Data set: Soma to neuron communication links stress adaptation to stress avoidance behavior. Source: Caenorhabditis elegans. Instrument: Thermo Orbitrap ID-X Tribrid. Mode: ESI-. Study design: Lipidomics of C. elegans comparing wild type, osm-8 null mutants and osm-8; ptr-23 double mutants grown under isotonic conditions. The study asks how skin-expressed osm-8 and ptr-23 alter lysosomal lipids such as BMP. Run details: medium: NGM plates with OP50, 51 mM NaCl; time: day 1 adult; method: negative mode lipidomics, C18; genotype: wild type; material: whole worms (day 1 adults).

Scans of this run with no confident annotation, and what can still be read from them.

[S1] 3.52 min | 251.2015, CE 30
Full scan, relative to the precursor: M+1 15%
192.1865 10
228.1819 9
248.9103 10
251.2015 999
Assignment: The ion is C16H27O2-. A better scan would help confirm this.

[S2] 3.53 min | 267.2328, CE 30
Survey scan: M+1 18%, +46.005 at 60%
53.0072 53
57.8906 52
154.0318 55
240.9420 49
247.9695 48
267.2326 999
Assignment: Tentative composition C17H31O2-. A better scan would help confirm this.

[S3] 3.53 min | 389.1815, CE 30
50.9663 59
52.0535 62
59.0138 999 C2H3O2-
87.0088 127 C3H3O3-
98.9970 55
253.2852 62
368.0176 78
Assignment: Tentative composition C18H29O9-. (p = 0.79) The spectrum may be mixed.

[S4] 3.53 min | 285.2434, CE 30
59.0139 884 C2H3O2-
87.0088 368 C3H3O3-
267.1959 282
267.2297 205
285.2451 999 C17H33O3- precursor
Assignment: Tentative composition C17H33O3-. A better scan would help confirm this. (p = 0.89) The spectrum may be mixed.

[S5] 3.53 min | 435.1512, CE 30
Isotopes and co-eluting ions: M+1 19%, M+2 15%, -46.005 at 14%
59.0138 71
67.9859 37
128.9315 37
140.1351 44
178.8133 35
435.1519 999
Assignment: Tentative composition C18H27O12-. A better scan would help confirm this.

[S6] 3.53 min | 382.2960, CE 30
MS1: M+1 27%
59.0137 288 C2H3O2-
95.9924 34
215.2718 31
257.2279 254 C19H29-
262.9497 31
301.2171 999 C20H29O2- (loss of C2H11NO2)
302.2203 36
Assignment: The ion is C22H40NO4-. A better scan would help confirm this. (p = 0.95)

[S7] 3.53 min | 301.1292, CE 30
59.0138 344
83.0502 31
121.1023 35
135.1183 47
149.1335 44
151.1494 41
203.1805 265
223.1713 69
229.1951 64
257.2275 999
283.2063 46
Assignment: The ion is C14H21O7-. A better scan would help confirm this. The spectrum may be mixed.

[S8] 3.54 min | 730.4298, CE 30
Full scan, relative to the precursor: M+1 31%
83.0504 357 C5H7O-
137.0978 668 C9H13O-
167.0723 572 C9H11O3-
181.0876 987 C10H13O3-
184.0102 177 C3H6NO8-
267.2331 999 C17H31O2-
281.2487 821 C18H33O2-
492.3072 239
506.3288 286
656.3895 548
Assignment: Tentative composition C37H65NO11P-. (p = 0.64)

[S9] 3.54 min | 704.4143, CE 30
95.9068 195
141.0561 999 C7H9O3-
255.2323 247 C16H31O2-
261.8491 188
281.2490 408 C18H33O2-
506.3285 239 C32H44NO4-
606.1043 215
704.4096 231 C35H63NO11P- precursor
Assignment: Tentative composition C35H63NO11P-.

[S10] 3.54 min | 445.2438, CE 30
57.0347 280 C3H5O-
59.0138 999 C2H3O2-
97.0667 297 C6H9O-
113.0607 226 C6H9O2-
121.0297 575 C7H5O2-
167.8402 236
225.8661 211
445.2412 307 C22H37O9- precursor
Assignment: Tentative composition C22H37O9-. A better scan would help confirm this. (p = 0.74) The spectrum may be mixed.

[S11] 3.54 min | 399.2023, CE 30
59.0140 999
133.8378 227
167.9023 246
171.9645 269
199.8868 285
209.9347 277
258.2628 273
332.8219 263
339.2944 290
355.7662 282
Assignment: Tentative composition C20H31O8-. A better scan would help confirm this. Some main peaks are unassigned, so the spectrum may be mixed. The spectrum may be mixed.

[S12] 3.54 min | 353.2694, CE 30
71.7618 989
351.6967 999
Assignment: The ion is C21H37O4-. A better scan would help confirm this. The spectrum may be mixed.

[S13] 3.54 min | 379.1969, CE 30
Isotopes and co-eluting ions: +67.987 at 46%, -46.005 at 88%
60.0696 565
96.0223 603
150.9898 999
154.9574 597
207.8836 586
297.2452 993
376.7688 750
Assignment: Tentative composition C17H31O9-. This ion alone may not settle the call. Some main peaks are unassigned, so the spectrum may be mixed.

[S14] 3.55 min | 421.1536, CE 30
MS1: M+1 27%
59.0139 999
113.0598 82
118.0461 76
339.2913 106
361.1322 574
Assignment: Losses from the precursor: C2H4O2 to 361.1322. Tentative formulas, best first: C18H29O9S- (score 0.60, explains 77%). If right, neutral C18H30O9S, [M-H]-. Under C18H29O9S-: peaks explained: 361.1322 C16H25O7S-, 113.0598 C6H9O2-, 59.0139 C2H3O2-.

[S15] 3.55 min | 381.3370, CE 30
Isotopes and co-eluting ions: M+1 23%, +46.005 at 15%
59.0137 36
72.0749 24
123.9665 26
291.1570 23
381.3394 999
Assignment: Tentative composition C24H45O3-.
